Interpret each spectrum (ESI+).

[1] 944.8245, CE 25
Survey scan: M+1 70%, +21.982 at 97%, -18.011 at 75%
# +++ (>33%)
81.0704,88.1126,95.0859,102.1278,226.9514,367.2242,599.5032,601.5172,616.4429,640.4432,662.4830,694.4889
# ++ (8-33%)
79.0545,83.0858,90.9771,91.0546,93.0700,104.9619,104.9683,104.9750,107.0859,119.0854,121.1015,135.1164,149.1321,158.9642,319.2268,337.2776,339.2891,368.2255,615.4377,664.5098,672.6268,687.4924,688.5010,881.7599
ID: By mass alone: 149.1321 C11H17+, 135.1164 C10H15+, 121.1015 C9H13+, 119.0854 C9H11+, 107.0859 C8H11+, 102.1278 C6H16N+, 95.0859 C7H11+, 93.0700 C7H9+, 91.0546 C7H7+, 88.1126 C5H14N+, 83.0858 C6H11+, 81.0704 C6H9+, 79.0545 C6H7+. Observed at 865 s.

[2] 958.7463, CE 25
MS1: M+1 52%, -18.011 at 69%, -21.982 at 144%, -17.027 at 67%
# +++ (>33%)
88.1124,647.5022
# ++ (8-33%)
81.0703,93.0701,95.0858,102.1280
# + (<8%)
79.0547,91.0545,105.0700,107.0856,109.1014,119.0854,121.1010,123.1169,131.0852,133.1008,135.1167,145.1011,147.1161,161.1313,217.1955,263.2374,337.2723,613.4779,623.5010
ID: By mass alone: 133.1008 C10H13+, 121.1010 C9H13+, 119.0854 C9H11+, 109.1014 C8H13+, 102.1280 C6H16N+, 95.0858 C7H11+, 93.0701 C7H9+, 91.0545 C7H7+, 88.1124 C5H14N+, 81.0703 C6H9+, 79.0547 C6H7+. Observed at 866 s.

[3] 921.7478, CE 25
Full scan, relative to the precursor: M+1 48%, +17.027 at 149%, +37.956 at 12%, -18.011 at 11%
# +++ (>33%)
921.7483 [precursor]
# ++ (8-33%)
639.4952 [C39H68NaO5+]
# + (<8%)
79.0548 [C6H7+],81.0703 [C6H9+],88.1126,93.0705 [C7H9+],95.0857 [C7H11+],97.1014 [C7H13+],102.1278,107.0857 [C8H11+],109.1016 [C8H13+],121.1011 [C9H13+],161.1308,301.2264,321.2396 [C18H34NaO3+],337.2728 [C19H38NaO3+],352.2291,575.5020,576.5052,592.4419,593.4430 [C35H61O7+],599.5037,601.5225 [C39H69O4+],623.4996 [C39H68NaO4+],624.5037,641.5157,643.4550 [C37H64NaO7+],669.4768
ID: Best ion formula, uncertain: C57H102NaO7+. Observed at 866 s.

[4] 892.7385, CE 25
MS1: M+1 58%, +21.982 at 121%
# +++ (>33%)
81.0703 [C6H9+],95.0859 [C7H11+],102.1278,121.1011 [C9H13+],577.5132,596.4728,597.4766 [C38H63NO4+•]
# ++ (8-33%)
83.0858 [C6H11+],91.0543 [C7H7+],93.0701 [C7H9+],97.1013 [C7H13+],107.0860 [C8H11+],109.1014 [C8H13+],119.0861 [C9H11+],123.1171 [C9H15+],131.0857 [C10H11+],133.1014 [C10H13+],135.1169 [C10H15+],145.1015 [C11H13+],147.1166 [C11H15+],261.2216 [C18H29O+],262.2248,301.2407 [C20H31NO+•],317.2124 [C20H29O3+],318.2119,336.2604,573.4854,575.4971,576.5050,579.5314,595.4709 [C39H63O4+],600.5079,601.5135,612.4688,636.4707,857.7474
ID: Best ion formula, uncertain: C57H98NO6+. Estimated probability 0.85. Observed at 867 s.

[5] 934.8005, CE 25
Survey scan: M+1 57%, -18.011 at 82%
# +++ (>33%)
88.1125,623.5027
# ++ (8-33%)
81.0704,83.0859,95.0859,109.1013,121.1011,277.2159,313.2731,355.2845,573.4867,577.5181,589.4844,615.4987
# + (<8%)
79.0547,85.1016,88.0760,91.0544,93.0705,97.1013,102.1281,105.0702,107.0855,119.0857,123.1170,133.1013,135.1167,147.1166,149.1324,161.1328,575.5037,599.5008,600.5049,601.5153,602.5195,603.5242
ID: By mass alone: 149.1324 C11H17+, 147.1166 C11H15+, 135.1167 C10H15+, 133.1013 C10H13+, 123.1170 C9H15+, 121.1011 C9H13+, 119.0857 C9H11+, 109.1013 C8H13+, 107.0855 C8H11+, 105.0702 C8H9+, 102.1281 C6H16N+, 97.1013 C7H13+, 95.0859 C7H11+, 93.0705 C7H9+, 91.0544 C7H7+, 88.1125 C5H14N+, 88.0760 C4H10NO+, 83.0859 C6H11+, 81.0704 C6H9+, 79.0547 C6H7+. Observed at 867 s.

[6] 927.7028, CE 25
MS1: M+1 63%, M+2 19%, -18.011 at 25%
# +++ (>33%)
839.6143 [C50H88KO7+ loss of C5H12O],927.7081 [precursor]
# ++ (8-33%)
184.0731 [C9H12O4+•],797.5704 [C47H82KO7+ loss of C8H18O],798.6063,869.6587
# + (<8%)
80.9481,81.0702 [C6H9+],95.0859 [C7H11+],102.1278,339.2894,600.5020,909.6877
ID: Best ion formula, uncertain: C55H100KO8+. Observed at 868 s.

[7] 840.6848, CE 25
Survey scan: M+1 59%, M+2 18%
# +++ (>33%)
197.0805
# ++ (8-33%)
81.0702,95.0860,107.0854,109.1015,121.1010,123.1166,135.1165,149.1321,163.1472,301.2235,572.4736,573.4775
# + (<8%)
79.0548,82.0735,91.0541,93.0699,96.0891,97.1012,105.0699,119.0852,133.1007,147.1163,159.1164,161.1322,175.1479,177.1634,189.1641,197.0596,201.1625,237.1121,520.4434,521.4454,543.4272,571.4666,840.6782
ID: By mass alone: 161.1322 C12H17+, 149.1321 C11H17+, 135.1165 C10H15+, 133.1007 C10H13+, 123.1166 C9H15+, 121.1010 C9H13+, 119.0852 C9H11+, 109.1015 C8H13+, 107.0854 C8H11+, 105.0699 C8H9+, 95.0860 C7H11+, 93.0699 C7H9+, 81.0702 C6H9+. Observed at 870 s.

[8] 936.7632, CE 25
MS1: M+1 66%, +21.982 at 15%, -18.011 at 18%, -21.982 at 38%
# +++ (>33%)
575.5026 [C37H67O4+]
# ++ (8-33%)
79.0548 [C6H7+],81.0704 [C6H9+],83.0860 [C6H11+],91.0546 [C7H7+],93.0702 [C7H9+],95.0859 [C7H11+],105.0700 [C8H9+],107.0858 [C8H11+],109.1014 [C8H13+],117.0700 [C9H9+],119.0856 [C9H11+],121.1013 [C9H13+],123.1169 [C9H15+],131.0854 [C10H11+],133.1010 [C10H13+],143.0854 [C11H11+],145.1010 [C11H13+],159.1167 [C12H15+],171.1166 [C13H15+],291.2095,309.2208 [C22H29O+],313.2735 [C19H37O3+],337.2723,639.4971 [C41H67O5+],663.4975 [C43H67O5+]
# + (<8%)
85.1016 [C6H13+],97.1015 [C7H13+],129.0697 [C10H9+],135.1167 [C10H15+],147.1167 [C11H15+],157.1011 [C12H13+],169.1011 [C13H13+],199.1480 [C15H19+],225.1633 [C17H21+],239.2365 [C16H31O+]
ID: Best ion formula, uncertain: C59H102NO7+. Observed at 870 s.

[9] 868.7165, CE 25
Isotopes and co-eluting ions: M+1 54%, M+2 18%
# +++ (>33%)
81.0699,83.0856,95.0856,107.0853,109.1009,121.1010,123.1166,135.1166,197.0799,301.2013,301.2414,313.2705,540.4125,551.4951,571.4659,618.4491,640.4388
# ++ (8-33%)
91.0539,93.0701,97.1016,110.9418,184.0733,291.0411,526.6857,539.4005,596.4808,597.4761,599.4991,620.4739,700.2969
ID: By mass alone: 135.1166 C10H15+, 123.1166 C9H15+, 121.1010 C9H13+, 109.1009 C8H13+, 107.0853 C8H11+, 97.1016 C7H13+, 95.0856 C7H11+, 93.0701 C7H9+, 91.0539 C7H7+, 83.0856 C6H11+, 81.0699 C6H9+. Observed at 871 s.

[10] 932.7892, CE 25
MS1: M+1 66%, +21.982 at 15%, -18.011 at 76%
# +++ (>33%)
81.0704 [C6H9+],95.0859 [C7H11+],599.5030 [C39H67O4+],601.5184 [C39H69O4+],623.5031
# ++ (8-33%)
79.0547 [C6H7+],83.0860 [C6H11+],88.1125,91.0546 [C7H7+],93.0702 [C7H9+],97.1015 [C7H13+],107.0857 [C8H11+],109.1014 [C8H13+],119.0856 [C9H11+],121.1012 [C9H13+],123.1168 [C9H15+],133.1012 [C10H13+],135.1168 [C10H15+],149.1325 [C11H17+],161.1319 [C12H17+],245.2267 [C18H29+],261.2213 [C18H29O+],263.2363 [C18H31O+],265.2518,277.2162 [C18H29O2+],337.2726,339.2888 [C21H39O3+],603.5347 [C39H71O4+],615.4971 [C39H67O5+],617.5165 [C39H69O5+],881.7575
# + (<8%)
105.0702 [C8H9+],137.1319 [C10H17+],139.1116 [C9H15O+],147.1165 [C11H15+],163.1480 [C12H19+]
ID: C57H106NO8+; most likely C57H102O8 as [M+NH4]+. No structure assigned. Estimated probability 0.93. Observed at 871 s.

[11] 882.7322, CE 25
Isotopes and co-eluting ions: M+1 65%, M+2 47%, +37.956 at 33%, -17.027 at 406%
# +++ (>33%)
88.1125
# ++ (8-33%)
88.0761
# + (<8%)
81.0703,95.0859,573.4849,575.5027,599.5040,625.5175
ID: By mass alone: 88.1125 C5H14N+, 88.0761 C4H10NO+. Observed at 871 s.

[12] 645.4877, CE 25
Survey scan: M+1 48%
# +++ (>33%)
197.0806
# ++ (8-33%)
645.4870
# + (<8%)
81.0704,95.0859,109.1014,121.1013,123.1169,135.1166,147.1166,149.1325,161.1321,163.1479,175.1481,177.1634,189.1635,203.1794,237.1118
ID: Formula candidates: C43H65O4+ (score 0.70, explains 97%). The first would be C43H64O4 as [M+H]+. If C43H65O4+: assigned ions: 237.1118 C13H17O4+, 197.0806 C10H13O4+, 149.1325 C11H17+, 135.1166 C10H15+, 121.1013 C9H13+, 109.1014 C8H13+, 95.0859 C7H11+, 81.0704 C6H9+. Observed at 872 s.

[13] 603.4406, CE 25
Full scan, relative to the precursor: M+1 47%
# +++ (>33%)
197.0806 [C10H13O4+],603.4400 [precursor]
# ++ (8-33%)
95.0858 [C7H11+]
# + (<8%)
81.0703 [C6H9+],107.0858,109.1013 [C8H13+],119.0855,121.1013 [C9H13+],123.1169 [C9H15+],135.1167 [C10H15+],147.1165 [C11H15+],149.1323 [C11H17+],161.1323 [C12H17+],163.1482 [C12H19+],175.1478,189.1634,237.1117 [C13H17O4+]
ID: Best ion formula, uncertain: C40H59O4+. Estimated probability 0.59. Observed at 872 s.

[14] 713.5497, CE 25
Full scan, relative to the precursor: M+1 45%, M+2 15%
# +++ (>33%)
197.0805 [C10H13O4+]
# ++ (8-33%)
713.5499 [precursor]
# + (<8%)
81.0703,95.0859 [C7H11+],109.1013 [C8H13+],121.1012,123.1168,135.1167 [C10H15+],149.1322 [C11H17+],163.1478,189.1634,203.1790,237.1117 [C13H17O4+]
ID: Best ion formula, uncertain: C48H73O4+. Estimated probability 0.55. Observed at 872 s.

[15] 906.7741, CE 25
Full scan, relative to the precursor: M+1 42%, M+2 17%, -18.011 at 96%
# +++ (>33%)
81.0704 [C6H9+],95.0859 [C7H11+],261.2209 [C18H29O+],577.5181 [C37H69O4+],599.5032
# ++ (8-33%)
79.0547 [C6H7+],83.0860 [C6H11+],85.1016 [C6H13+],93.0703 [C7H9+],97.1015 [C7H13+],107.0857 [C8H11+],109.1014 [C8H13+],121.1013 [C9H13+],123.1169 [C9H15+],135.1167 [C10H15+],139.1118 [C9H15O+],147.1167 [C11H15+],149.1323 [C11H17+],161.1325 [C12H17+],163.1479 [C12H19+],239.2362,243.2107 [C18H27+],259.2057 [C18H27O+],265.2520 [C18H33O+],277.2159 [C18H29O2+],313.2733 [C19H37O3+],317.2470 [C21H33O2+],339.2892 [C21H39O3+],573.4863 [C37H65O4+],575.5026 [C37H67O4+],589.4820 [C37H65O5+],605.5552,615.4976,855.7432
# + (<8%)
133.1010 [C10H13+],151.1118 [C10H15O+]
ID: Best ion formula, uncertain: C55H104NO8+. Observed at 873 s.

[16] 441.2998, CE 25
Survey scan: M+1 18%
# +++ (>33%)
197.0806 [C10H13O4+]
# ++ (8-33%)
441.2994 [precursor]
# + (<8%)
81.0704 [C6H9+],95.0859 [C7H11+],109.1012 [C8H13+],121.1013 [C9H13+],123.1171 [C9H15+],135.1168 [C10H15+],149.1326 [C11H17+],163.1479,167.0708,177.1632 [C13H21+],181.0854 [C10H13O3+],183.0640,189.1631,195.1009,211.0962 [C11H15O4+],231.1028,231.2104 [C17H27+],237.1110,395.2920,409.2726 [C27H37O3+ loss of CH4O],423.2875
ID: Best ion formula, uncertain: C28H41O4+. Estimated probability 0.89. Observed at 873 s.

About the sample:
Species: Mus musculus
Acquired on: Thermo Q Exactive Plus Orbitrap
Study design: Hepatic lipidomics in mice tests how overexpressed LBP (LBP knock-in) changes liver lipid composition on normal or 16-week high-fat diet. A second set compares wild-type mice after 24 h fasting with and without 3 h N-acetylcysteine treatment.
Run details: treatment: 24 h fasting, no NAC; genotype: wild type; material: liver; method: positive mode, reversed phase C18; chromatography: Reversed phase; ACQUITY UPLC CSH C18 (100 x 2.1mm,1.7um)
Project: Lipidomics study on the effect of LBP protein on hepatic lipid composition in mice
